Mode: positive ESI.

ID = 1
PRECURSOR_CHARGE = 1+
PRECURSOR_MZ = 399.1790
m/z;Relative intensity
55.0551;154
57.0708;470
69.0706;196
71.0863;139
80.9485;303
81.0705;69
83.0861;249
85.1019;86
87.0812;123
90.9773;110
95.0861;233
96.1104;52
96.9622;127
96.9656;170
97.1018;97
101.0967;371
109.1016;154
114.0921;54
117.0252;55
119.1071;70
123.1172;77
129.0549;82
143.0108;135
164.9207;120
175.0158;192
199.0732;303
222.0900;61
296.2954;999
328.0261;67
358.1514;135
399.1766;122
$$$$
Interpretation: Ion formula C18H32KO7+; adduct and structure open. This ion alone may not settle the call. It comes off at 4.3 min. Energy setting: 27.5.
Peak formulas, by exact mass: 55.0551 C4H7+ | 57.0708 C4H9+ | 69.0706 C5H9+ | 71.0863 C5H11+ | 81.0705 C6H9+ | 83.0861 C6H11+ | 85.1019 C6H13+ | 87.0812 C5H11O+ | 95.0861 C7H11+ | 97.1018 C7H13+ | 101.0967 C6H13O+ | 109.1016 C8H13+ | 119.1071 C6H15O2+ | 129.0549 C6H9O3+ | 143.0108 C4H8KO3+ | 175.0158 C8H8KO2+ | 199.0732 C8H16KO3+ | 399.1766 precursor

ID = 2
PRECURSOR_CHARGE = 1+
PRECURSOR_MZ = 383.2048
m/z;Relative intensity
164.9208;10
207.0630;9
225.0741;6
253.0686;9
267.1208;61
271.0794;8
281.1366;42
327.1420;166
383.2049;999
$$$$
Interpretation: [M+Na]+ of C18H32O7, probably Tributyl citrate, CCCCOC(=O)CC(O)(CC(=O)OCCCC)C(=O)OCCCC. It comes off at 4.2 min. Energy setting: 27.5.
Peak formulas, by exact mass: 207.0630 C9H12NaO4+ | 253.0686 C10H14NaO6+ | 267.1208 C12H20NaO5+ | 271.0794 C10H16NaO7+ | 281.1366 C13H22NaO5+ | 327.1420 C14H24NaO7+ (loss of C4H8) | 383.2049 precursor
Structure candidates for C18H32O7 [M+Na]+, most likely first: Tributyl citrate, CCCCOC(=O)CC(O)(CC(=O)OCCCC)C(=O)OCCCC (0.89) | tris(2-methylpropyl) 2-hydroxypropane-1,2,3-tricarboxylate, CC(C)COC(=O)CC(O)(CC(=O)OCC(C)C)C(=O)OCC(C)C (0.06) | none of these (0.05)

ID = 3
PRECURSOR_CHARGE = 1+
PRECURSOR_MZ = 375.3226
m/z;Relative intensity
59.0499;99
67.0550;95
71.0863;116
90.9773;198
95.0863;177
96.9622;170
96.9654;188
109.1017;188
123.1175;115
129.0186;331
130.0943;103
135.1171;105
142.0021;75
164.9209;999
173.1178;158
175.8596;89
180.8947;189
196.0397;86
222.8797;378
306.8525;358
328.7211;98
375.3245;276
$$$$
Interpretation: Ion formula C20H43N2O4+; adduct and structure open. This ion alone may not settle the call. Much of the strong signal is not assigned to this ion. It comes off at 4.2 min. Energy setting: 27.5.

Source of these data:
Source: Homo sapiens
Instrument: Thermo Q Exactive Orbitrap
Material: adipose tissue
Extract: hexane phase (neutral lipids)
Clinical group: healthy
Run details: extraction phase: HEX; sample source: Gluteal WAT; chromatography: Reversed phase; Thermo Accucore C18 (150 x 2.1mm,2.6um)
Study: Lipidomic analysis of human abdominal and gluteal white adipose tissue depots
